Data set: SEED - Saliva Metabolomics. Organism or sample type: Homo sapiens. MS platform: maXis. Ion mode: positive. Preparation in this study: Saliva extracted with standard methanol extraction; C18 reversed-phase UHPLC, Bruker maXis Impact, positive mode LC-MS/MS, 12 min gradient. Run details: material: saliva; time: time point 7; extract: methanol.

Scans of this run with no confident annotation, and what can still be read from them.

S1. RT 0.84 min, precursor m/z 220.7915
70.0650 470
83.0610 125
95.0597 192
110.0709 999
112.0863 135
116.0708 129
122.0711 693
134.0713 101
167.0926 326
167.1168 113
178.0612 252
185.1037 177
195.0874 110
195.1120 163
Not annotated.

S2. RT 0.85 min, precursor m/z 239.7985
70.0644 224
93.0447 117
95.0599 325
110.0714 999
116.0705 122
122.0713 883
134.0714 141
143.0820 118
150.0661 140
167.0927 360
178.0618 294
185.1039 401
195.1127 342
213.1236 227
Unknown.

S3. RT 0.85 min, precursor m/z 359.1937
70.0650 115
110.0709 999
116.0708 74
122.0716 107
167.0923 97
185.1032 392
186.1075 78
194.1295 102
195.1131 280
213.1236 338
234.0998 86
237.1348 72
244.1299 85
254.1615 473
By mass alone: 116.0708 C5H10NO2+, 110.0709 C5H8N3+, 70.0650 C4H8N+.

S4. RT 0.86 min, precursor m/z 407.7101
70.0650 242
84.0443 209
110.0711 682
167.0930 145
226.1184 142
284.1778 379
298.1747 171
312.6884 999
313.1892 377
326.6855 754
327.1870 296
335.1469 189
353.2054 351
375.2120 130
By mass alone: 110.0711 C5H8N3+, 84.0443 C4H6NO+, 70.0650 C4H8N+.

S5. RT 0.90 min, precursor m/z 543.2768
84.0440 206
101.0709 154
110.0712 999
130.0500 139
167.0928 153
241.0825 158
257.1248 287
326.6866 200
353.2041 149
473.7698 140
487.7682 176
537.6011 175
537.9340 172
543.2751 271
By mass alone: 130.0500 C5H8NO3+, 101.0709 C4H9N2O+, 84.0440 C4H6NO+.

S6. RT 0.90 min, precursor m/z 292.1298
110.0702 24
117.0574 39
130.0654 252 C9H8N+
131.0697 27
132.0810 465 C9H10N+
133.0843 29
142.0653 100 C10H8N+
143.0710 22
144.0808 207 C10H10N+
145.0845 22
159.0917 999 C10H11N2+
160.0940 82
170.0604 150 C11H8NO+
275.1031 39
Likely Trp-Ser, NC(Cc1c[nH]c2ccccc12)C(=O)NC(CO)C(=O)O or a close isomer (C14H17N3O4, [M+H]+). Likely class: Carboxylic acids and derivatives.
Ranked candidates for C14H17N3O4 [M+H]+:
  75% Trp-Ser, NC(Cc1c[nH]c2ccccc12)C(=O)NC(CO)C(=O)O
  25% something else

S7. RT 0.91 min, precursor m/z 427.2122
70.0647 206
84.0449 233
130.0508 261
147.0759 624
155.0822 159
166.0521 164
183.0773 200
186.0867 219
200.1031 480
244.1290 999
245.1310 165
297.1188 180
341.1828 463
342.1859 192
By mass alone: 147.0759 C5H11N2O3+, 130.0508 C5H8NO3+, 84.0449 C4H6NO+, 70.0647 C4H8N+.

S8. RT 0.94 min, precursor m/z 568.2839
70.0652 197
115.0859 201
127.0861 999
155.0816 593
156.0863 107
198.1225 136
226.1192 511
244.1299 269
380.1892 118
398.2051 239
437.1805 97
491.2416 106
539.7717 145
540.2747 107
By mass alone: 115.0859 C5H11N2O+, 70.0652 C4H8N+.
